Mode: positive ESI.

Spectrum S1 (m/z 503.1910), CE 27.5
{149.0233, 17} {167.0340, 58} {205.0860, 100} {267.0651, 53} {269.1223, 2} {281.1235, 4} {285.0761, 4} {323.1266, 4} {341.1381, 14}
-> Ion C26H31O10+, likely [M+H]+ of C26H30O10; structure open. Confidence 0.87.
Peak formulas, by exact mass: 149.0233: C8H5O3+; 167.0340: C8H7O4+; 205.0860: C12H13O3+; 267.0651: C16H11O4+; 341.1381: C20H21O5+ (C6H10O5 lost)

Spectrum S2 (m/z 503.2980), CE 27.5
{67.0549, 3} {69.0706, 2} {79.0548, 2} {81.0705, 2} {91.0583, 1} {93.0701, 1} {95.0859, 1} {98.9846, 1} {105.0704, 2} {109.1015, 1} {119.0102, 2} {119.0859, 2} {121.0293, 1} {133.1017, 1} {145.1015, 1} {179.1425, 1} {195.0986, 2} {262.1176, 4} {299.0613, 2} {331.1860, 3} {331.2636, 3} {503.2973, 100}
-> Tentative composition C27H44NaO7+. Confidence 0.59.
Peak formulas, by exact mass: 67.0549: C5H7+; 69.0706: C5H9+; 79.0548: C6H7+; 81.0705: C6H9+; 93.0701: C7H9+; 95.0859: C7H11+; 105.0704: C8H9+; 109.1015: C8H13+; 119.0102: C5H4NaO2+; 119.0859: C9H11+; 121.0293: C7H5O2+; 133.1017: C10H13+; 145.1015: C11H13+; 179.1425: C12H19O+; 195.0986: C9H16NaO3+; 262.1176: C13H19NaO4+•; 331.2636: C22H35O2+ (C5H9NaO5 lost); 503.2973: C27H44NaO7+ (precursor)

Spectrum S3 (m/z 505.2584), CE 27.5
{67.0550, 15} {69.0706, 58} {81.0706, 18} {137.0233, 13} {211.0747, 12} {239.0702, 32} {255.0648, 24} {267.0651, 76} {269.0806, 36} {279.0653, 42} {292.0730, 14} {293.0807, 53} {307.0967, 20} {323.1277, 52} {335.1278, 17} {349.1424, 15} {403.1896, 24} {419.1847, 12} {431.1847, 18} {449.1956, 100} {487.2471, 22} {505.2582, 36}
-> Ion C31H37O6+, likely [M+H]+ of C31H36O6; structure open. Confidence 0.72.
Peak formulas, by exact mass: 67.0550: C5H7+; 69.0706: C5H9+; 81.0706: C6H9+; 137.0233: C7H5O3+; 211.0747: C14H11O2+; 239.0702: C15H11O3+; 255.0648: C15H11O4+; 267.0651: C16H11O4+; 269.0806: C16H13O4+; 279.0653: C17H11O4+; 292.0730: C18H12O4+•; 293.0807: C18H13O4+; 307.0967: C19H15O4+ (C12H22O2 lost); 323.1277: C20H19O4+ (C11H18O2 lost); 335.1278: C21H19O4+ (C10H18O2 lost); 419.1847: C26H27O5+ (C5H10O lost); 431.1847: C27H27O5+ (C4H10O lost); 449.1956: C27H29O6+ (C4H8 lost); 487.2471: C31H35O5+ (H2O lost); 505.2582: C31H37O6+ (precursor)

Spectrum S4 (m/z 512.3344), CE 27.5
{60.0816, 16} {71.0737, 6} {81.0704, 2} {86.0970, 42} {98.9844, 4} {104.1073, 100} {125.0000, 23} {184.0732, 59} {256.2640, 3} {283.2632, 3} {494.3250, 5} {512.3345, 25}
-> Tentatively the lipid LPC 16:0;O (C24H50NO8P, [M+H]+). Confidence 0.97.
Peak formulas, by exact mass: 60.0816: C3H10N+; 86.0970: C5H12N+; 104.1073: C5H14NO+; 125.0000: C2H6O4P+; 184.0732: C5H15NO4P+; 494.3250: C24H49NO7P+ (H2O lost); 512.3345: C24H51NO8P+ (precursor)

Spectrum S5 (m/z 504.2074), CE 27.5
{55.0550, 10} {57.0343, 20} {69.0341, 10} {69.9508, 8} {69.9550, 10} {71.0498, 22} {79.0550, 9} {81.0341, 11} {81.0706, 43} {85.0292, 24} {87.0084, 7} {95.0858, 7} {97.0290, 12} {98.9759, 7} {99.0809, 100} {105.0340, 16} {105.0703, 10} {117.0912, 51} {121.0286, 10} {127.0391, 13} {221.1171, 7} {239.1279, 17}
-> Tentative composition C22H34NO12+. Confidence 0.83.
Peak formulas, by exact mass: 55.0550: C4H7+; 57.0343: C3H5O+; 69.0341: C4H5O+; 71.0498: C4H7O+; 79.0550: C6H7+; 81.0341: C5H5O+; 81.0706: C6H9+; 85.0292: C4H5O2+; 87.0084: C3H3O3+; 95.0858: C7H11+; 97.0290: C5H5O2+; 99.0809: C6H11O+; 105.0340: C7H5O+; 105.0703: C8H9+; 117.0912: C6H13O2+; 121.0286: C7H5O2+; 127.0391: C6H7O3+; 221.1171: C13H17O3+; 239.1279: C13H19O4+

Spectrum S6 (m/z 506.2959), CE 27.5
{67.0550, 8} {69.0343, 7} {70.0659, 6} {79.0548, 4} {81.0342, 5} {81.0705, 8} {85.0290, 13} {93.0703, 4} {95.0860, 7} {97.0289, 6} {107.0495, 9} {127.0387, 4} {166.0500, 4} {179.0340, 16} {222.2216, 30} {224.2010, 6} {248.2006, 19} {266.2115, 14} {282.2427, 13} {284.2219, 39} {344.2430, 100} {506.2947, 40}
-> Ion C24H44NO10+, likely [M+H]+ of C24H43NO10; structure open. Class: Fatty Acyls. Confidence 0.75.
Peak formulas, by exact mass: 67.0550: C5H7+; 69.0343: C4H5O+; 70.0659: C4H8N+; 79.0548: C6H7+; 81.0342: C5H5O+; 81.0705: C6H9+; 85.0290: C4H5O2+; 93.0703: C7H9+; 95.0860: C7H11+; 97.0289: C5H5O2+; 107.0495: C7H7O+; 166.0500: C8H8NO3+; 179.0340: C9H7O4+; 222.2216: C15H28N+; 224.2010: C14H26NO+; 248.2006: C16H26NO+; 266.2115: C16H28NO2+; 282.2427: C17H32NO2+; 284.2219: C16H30NO3+; 344.2430: C18H34NO5+ (C6H10O5 lost); 506.2947: C24H44NO10+ (precursor)

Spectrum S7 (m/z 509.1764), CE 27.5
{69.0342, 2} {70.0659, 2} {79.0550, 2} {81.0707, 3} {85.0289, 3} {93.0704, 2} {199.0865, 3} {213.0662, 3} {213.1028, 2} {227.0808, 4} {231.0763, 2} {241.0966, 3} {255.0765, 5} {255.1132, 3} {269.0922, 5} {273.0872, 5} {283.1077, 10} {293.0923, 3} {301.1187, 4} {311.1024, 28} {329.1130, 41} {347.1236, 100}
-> Ion C23H29N2O11+, likely [M+H]+ of C23H28N2O11; structure open. Confidence 0.75.
Peak formulas, by exact mass: 255.0765: C14H11N2O3+; 269.0922: C15H13N2O3+; 273.0872: C14H13N2O4+; 283.1077: C16H15N2O3+; 311.1024: C17H15N2O4+ (C6H14O7 lost); 329.1130: C17H17N2O5+ (C6H12O6 lost); 347.1236: C17H19N2O6+ (C6H10O5 lost)

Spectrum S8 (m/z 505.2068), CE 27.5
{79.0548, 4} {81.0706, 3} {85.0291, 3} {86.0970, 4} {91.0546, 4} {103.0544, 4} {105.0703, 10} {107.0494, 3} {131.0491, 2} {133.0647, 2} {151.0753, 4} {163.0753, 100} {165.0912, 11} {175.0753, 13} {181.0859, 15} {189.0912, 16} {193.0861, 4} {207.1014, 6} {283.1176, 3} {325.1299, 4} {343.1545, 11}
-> Tentative composition C26H33O10+. Confidence 0.83.
Peak formulas, by exact mass: 79.0548: C6H7+; 103.0544: C8H7+; 105.0703: C8H9+; 151.0753: C9H11O2+; 163.0753: C10H11O2+; 165.0912: C10H13O2+; 175.0753: C11H11O2+; 181.0859: C10H13O3+; 189.0912: C12H13O2+; 193.0861: C11H13O3+; 207.1014: C12H15O3+; 343.1545: C20H23O5+ (C6H10O5 lost)

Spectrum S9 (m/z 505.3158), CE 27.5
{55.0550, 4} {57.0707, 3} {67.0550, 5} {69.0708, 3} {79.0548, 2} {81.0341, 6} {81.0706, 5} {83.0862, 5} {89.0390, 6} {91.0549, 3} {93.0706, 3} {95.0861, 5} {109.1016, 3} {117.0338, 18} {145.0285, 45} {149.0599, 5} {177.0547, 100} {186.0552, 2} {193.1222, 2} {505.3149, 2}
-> Tentative composition C29H45O7+. Confidence 0.54.
Peak formulas, by exact mass: 67.0550: C5H7+; 81.0341: C5H5O+; 81.0706: C6H9+; 83.0862: C6H11+; 89.0390: C7H5+; 95.0861: C7H11+; 117.0338: C8H5O+; 145.0285: C9H5O2+; 149.0599: C9H9O2+; 177.0547: C10H9O3+; 505.3149: C29H45O7+ (precursor)
Chance of each structure: COc1cc(C=CC(=O)OCCCCCCCCCCCCCCC2C(=O)OC(C)C2O)ccc1O as [M+H]+ (in silico) 0.06; COc1cc(C=CC(=O)OCCCCCCCCCCCCCCCC(=O)OC(CO)CO)ccc1O as [M+H-H2O]+ 0.06; none of these 0.88

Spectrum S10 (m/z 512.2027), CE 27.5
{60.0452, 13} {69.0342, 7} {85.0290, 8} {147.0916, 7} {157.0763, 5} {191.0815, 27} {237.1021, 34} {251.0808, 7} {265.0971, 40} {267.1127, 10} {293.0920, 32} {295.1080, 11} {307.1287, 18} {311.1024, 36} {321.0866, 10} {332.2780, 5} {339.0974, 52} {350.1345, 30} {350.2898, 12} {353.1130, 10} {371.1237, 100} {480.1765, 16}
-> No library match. Ranked ion formulas (unconfirmed): C26H30N3O8+, score 0.36. Losses from the precursor: CH4O to 480.1765. By mass alone: 157.0763 C10H9N2+, 147.0916 C9H11N2+, 85.0290 C4H5O2+.

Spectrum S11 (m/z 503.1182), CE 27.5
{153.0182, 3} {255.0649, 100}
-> Tentative composition C24H23O12+. Confidence 0.81.
Peak formulas, by exact mass: 255.0649: C15H11O4+
Chance of each structure for C24H22O12 [M+H]+: O=C(O)CC(=O)OCC1OC(Oc2cc(O)c3c(=O)c(-c4ccccc4)coc3c2)C(O)C(O)C1O 0.13; Malonyldaidzin, O=C(O)CC(=O)OCC1OC(Oc2ccc3c(=O)c(-c4ccc(O)cc4)coc3c2)C(O)C(O)C1O 0.05; O=C(O)CC(=O)OC1C(Oc2ccc3c(=O)c(-c4ccc(O)cc4)coc3c2)OC(CO)C(O)C1O 0.05; O=C(O)CC(=O)Oc1ccc(-c2coc3cc(OC4OC(CO)C(O)C(O)C4O)ccc3c2=O)cc1 0.03; none of these 0.74

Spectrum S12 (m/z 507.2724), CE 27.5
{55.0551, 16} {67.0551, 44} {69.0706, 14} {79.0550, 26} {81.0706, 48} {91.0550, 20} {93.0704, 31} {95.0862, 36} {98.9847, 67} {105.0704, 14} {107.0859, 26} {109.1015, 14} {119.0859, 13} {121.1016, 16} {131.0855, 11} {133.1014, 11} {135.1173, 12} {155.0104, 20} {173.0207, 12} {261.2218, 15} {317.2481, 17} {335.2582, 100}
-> Probably LPG 18:3, C24H43O9P, as [M+H]+. Confidence 0.90.
Peak formulas, by exact mass: 55.0551: C4H7+; 67.0551: C5H7+; 69.0706: C5H9+; 79.0550: C6H7+; 81.0706: C6H9+; 91.0550: C7H7+; 93.0704: C7H9+; 95.0862: C7H11+; 98.9847: H4O4P+; 105.0704: C8H9+; 107.0859: C8H11+; 109.1015: C8H13+; 119.0859: C9H11+; 121.1016: C9H13+; 131.0855: C10H11+; 133.1014: C10H13+; 135.1173: C10H15+; 155.0104: C3H8O5P+; 173.0207: C3H10O6P+; 261.2218: C18H29O+; 317.2481: C21H33O2+ (C3H11O7P lost); 335.2582: C21H35O3+ (C3H9O6P lost)

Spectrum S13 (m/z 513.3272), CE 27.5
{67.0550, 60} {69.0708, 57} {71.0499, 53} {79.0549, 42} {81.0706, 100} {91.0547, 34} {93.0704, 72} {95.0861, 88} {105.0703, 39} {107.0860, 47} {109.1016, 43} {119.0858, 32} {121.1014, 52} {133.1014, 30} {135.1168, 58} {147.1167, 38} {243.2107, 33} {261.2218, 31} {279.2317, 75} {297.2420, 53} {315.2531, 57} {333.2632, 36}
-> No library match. No confident formula. By mass alone: 147.1167 C11H15+, 135.1168 C10H15+, 133.1014 C10H13+, 121.1014 C9H13+, 119.0858 C9H11+, 109.1016 C8H13+, 107.0860 C8H11+, 105.0703 C8H9+, 95.0861 C7H11+, 93.0704 C7H9+, 91.0547 C7H7+.

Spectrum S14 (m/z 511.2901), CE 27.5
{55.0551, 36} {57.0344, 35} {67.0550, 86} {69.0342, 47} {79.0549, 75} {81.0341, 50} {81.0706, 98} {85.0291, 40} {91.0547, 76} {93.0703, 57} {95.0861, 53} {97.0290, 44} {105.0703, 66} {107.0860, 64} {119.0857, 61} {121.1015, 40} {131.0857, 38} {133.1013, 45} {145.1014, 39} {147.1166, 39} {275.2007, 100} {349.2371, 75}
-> Tentative composition C27H43O9+. Confidence 0.81.
Peak formulas, by exact mass: 55.0551: C4H7+; 57.0344: C3H5O+; 67.0550: C5H7+; 69.0342: C4H5O+; 79.0549: C6H7+; 81.0341: C5H5O+; 81.0706: C6H9+; 85.0291: C4H5O2+; 91.0547: C7H7+; 93.0703: C7H9+; 95.0861: C7H11+; 97.0290: C5H5O2+; 105.0703: C8H9+; 107.0860: C8H11+; 119.0857: C9H11+; 121.1015: C9H13+; 131.0857: C10H11+; 133.1013: C10H13+; 145.1014: C11H13+; 147.1166: C11H15+; 275.2007: C18H27O2+; 349.2371: C21H33O4+ (C6H10O5 lost)

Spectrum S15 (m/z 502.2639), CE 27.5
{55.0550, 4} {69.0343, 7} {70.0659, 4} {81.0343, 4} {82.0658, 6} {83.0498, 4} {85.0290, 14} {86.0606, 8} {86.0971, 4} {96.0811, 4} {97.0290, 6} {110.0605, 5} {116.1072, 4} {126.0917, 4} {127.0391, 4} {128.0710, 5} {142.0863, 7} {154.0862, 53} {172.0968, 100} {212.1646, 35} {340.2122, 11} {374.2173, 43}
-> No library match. Ranked ion formulas (unconfirmed): C24H40NO10+, score 0.69. Assuming C24H40NO10+: assigned ions: 374.2173 C18H32NO7+, 340.2122 C18H30NO5+, 212.1646 C12H22NO2+, 172.0968 C8H14NO3+, 154.0862 C8H12NO2+, 97.0290 C5H5O2+, 85.0290 C4H5O2+, 81.0343 C5H5O+, 69.0343 C4H5O+, 55.0550 C4H7+. Losses from the precursor: C6H10O5 to 340.2122.

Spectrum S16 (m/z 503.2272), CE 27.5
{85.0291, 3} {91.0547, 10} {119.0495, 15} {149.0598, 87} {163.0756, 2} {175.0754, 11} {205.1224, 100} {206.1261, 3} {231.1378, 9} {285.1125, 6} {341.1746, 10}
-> Tentative composition C27H35O9+. Confidence 0.90.
Peak formulas, by exact mass: 91.0547: C7H7+; 119.0495: C8H7O+; 149.0598: C9H9O2+; 175.0754: C11H11O2+; 205.1224: C13H17O2+; 231.1378: C15H19O2+; 285.1125: C17H17O4+; 341.1746: C21H25O4+ (C6H10O5 lost)

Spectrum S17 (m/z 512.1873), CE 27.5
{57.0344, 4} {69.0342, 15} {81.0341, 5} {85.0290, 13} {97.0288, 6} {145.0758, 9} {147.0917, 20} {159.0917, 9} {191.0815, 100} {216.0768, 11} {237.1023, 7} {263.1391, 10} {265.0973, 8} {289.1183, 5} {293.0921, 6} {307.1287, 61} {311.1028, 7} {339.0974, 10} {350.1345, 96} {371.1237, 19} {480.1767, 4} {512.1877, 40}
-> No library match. No confident formula. Losses from the precursor: C6H10O5 to 350.1345. By mass alone: 159.0917 C10H11N2+, 147.0917 C9H11N2+, 145.0758 C9H9N2+, 97.0288 C5H5O2+, 85.0290 C4H5O2+.

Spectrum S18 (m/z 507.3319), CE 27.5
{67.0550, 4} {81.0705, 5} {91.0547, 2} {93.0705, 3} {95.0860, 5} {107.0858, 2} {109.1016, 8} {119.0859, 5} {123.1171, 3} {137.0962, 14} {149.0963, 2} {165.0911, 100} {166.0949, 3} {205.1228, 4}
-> Tentative composition C29H47O7+. Class: Prenol lipids. Confidence 0.87.
Peak formulas, by exact mass: 67.0550: C5H7+; 81.0705: C6H9+; 95.0860: C7H11+; 109.1016: C8H13+; 119.0859: C9H11+; 137.0962: C9H13O+; 165.0911: C10H13O2+

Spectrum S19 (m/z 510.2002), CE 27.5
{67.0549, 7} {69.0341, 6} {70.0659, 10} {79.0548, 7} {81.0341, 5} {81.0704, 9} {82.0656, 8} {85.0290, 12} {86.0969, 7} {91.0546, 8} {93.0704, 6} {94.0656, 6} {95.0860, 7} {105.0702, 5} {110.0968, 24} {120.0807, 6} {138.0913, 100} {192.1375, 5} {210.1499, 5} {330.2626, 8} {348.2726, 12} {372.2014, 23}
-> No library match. No confident formula. By mass alone: 138.0913 C8H12NO+, 120.0807 C8H10N+, 110.0968 C7H12N+, 95.0860 C7H11+, 94.0656 C6H8N+, 93.0704 C7H9+, 91.0546 C7H7+, 86.0969 C5H12N+, 85.0290 C4H5O2+, 82.0656 C5H8N+, 81.0704 C6H9+, 81.0341 C5H5O+, 79.0548 C6H7+.

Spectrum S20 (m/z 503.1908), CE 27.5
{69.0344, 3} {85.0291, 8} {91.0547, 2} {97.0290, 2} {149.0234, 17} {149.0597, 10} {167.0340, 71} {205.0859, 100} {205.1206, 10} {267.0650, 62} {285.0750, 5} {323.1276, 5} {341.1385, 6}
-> Ion C26H31O10+, likely [M+H]+ of C26H30O10; structure open. Confidence 0.86.
Peak formulas, by exact mass: 85.0291: C4H5O2+; 149.0234: C8H5O3+; 149.0597: C9H9O2+; 167.0340: C8H7O4+; 205.0859: C12H13O3+; 267.0650: C16H11O4+; 323.1276: C20H19O4+ (C6H12O6 lost); 341.1385: C20H21O5+ (C6H10O5 lost)

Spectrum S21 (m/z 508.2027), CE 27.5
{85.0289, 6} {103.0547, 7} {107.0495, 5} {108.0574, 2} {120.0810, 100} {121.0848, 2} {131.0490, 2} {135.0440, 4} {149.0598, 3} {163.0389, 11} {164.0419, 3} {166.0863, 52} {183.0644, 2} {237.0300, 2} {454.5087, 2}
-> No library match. Ranked ion formulas (unconfirmed): C25H35ClN3O4S+, score 0.10. By mass alone: 120.0810 C8H10N+, 103.0547 C8H7+, 85.0289 C4H5O2+.

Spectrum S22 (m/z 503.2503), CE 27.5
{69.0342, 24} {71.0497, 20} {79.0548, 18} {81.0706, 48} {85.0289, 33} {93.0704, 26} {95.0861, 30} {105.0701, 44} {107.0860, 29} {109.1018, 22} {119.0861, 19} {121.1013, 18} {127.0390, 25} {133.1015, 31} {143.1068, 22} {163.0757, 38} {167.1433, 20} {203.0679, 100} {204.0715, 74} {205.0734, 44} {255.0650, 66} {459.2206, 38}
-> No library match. No confident formula. By mass alone: 167.1433 C11H19O+, 143.1068 C8H15O2+, 133.1015 C10H13+, 127.0390 C6H7O3+, 121.1013 C9H13+, 119.0861 C9H11+, 109.1018 C8H13+, 107.0860 C8H11+, 105.0701 C8H9+, 95.0861 C7H11+, 93.0704 C7H9+, 85.0289 C4H5O2+, 79.0548 C6H7+, 71.0497 C4H7O+.

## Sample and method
Study organism: Morus alba
MS platform: Q Exactive
Title: Reference metabolome of Morus alba, several tissues, redundant spectra removed
